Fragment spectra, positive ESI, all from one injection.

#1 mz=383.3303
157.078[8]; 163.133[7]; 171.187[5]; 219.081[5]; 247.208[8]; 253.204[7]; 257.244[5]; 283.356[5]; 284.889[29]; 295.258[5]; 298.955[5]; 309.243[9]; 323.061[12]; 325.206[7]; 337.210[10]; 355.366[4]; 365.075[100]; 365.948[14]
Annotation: Fragments with one fitting formula: 171.187 C10H23N2+, 163.133 C8H19O3+. Eluted at 3.7 min.

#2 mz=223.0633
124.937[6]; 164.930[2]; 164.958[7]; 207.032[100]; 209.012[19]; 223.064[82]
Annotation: Reads as siloxane background ion. Eluted at 4.0 min.

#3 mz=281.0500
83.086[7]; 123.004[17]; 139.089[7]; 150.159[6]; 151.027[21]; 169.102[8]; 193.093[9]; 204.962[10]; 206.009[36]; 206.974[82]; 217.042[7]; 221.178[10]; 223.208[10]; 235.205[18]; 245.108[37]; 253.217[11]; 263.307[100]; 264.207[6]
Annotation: No annotation. Eluted at 6.4 min.

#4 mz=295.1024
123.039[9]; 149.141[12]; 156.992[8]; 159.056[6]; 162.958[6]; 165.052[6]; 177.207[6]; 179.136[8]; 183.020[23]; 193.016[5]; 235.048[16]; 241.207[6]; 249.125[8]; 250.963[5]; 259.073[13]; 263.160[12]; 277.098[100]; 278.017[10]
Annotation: Tentative composition C12H15N4O5+. Some main peaks are unassigned, so the spectrum may be mixed. Eluted at 11.5 min.

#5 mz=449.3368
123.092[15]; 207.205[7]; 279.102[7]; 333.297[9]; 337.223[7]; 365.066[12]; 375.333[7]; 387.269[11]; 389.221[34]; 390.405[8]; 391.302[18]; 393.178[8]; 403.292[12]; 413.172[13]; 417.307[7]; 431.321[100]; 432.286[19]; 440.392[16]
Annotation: Tentative composition C26H45N2O4+. Eluted at 18.7 min.

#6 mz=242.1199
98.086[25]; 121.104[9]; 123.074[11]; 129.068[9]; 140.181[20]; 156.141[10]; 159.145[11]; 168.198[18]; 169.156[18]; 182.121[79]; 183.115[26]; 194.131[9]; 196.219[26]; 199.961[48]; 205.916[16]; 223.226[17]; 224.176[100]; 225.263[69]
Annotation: Unknown. Eluted at 22.9 min.

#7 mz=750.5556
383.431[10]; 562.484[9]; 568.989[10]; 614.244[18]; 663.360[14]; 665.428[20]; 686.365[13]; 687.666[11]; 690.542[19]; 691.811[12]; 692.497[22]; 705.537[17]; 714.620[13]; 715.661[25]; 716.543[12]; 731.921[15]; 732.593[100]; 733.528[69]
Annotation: Losses from the precursor: NH3 to 733.528, CH3NO to 705.537. Eluted at 26.9 min.

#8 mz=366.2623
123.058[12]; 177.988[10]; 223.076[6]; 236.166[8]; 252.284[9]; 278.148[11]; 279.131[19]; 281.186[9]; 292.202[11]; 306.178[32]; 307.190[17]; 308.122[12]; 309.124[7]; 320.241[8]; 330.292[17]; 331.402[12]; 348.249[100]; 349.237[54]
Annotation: Losses from the precursor: NH3 to 349.237, C3H9N to 307.190. Eluted at 28.6 min.

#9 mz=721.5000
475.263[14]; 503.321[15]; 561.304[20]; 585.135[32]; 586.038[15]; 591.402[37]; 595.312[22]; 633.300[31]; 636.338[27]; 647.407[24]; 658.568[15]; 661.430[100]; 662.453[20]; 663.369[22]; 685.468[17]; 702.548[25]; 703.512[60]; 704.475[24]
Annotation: Losses from the precursor: NH3 to 704.475. Eluted at 32.8 min.

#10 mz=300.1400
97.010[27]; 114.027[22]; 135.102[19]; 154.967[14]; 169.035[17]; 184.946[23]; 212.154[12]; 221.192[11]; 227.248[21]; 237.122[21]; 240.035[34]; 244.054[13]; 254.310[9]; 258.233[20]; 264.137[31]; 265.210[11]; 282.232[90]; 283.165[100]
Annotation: Fragments with one fitting formula: 135.102 C6H15O3+. Eluted at 33.5 min.

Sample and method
Instrument: LTQ Velos ETD
Run type: blank
Method: LC-MS/MS lipidomics, positive mode
Project: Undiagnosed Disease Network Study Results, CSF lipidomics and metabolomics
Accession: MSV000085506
